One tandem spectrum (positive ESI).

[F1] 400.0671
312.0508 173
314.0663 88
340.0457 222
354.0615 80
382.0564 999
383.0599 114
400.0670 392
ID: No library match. Tentative formulas, best first: C19H14NO9+ 0.83; C20H18NO4S2+ 0.16. If C19H14NO9+: assigned ions: 382.0564 C19H12NO8+, 354.0615 C18H12NO7+, 340.0457 C17H10NO7+, 314.0663 C16H12NO6+, 312.0508 C16H10NO6+. Precursor loses H2O to 382.0564, C2H4O2 to 340.0457. RT 2.6 min.

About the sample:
Organism: Streptomyces sp.
Mass spectrometer: Q Exactive
Study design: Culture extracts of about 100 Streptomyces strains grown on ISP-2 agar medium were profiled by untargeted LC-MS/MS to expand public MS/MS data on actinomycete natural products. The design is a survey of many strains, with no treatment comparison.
Medium: ISP-2 agar
Time: 14 days
Method: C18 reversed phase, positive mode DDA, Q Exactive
Extract: methanol
Material: culture extract
Dataset: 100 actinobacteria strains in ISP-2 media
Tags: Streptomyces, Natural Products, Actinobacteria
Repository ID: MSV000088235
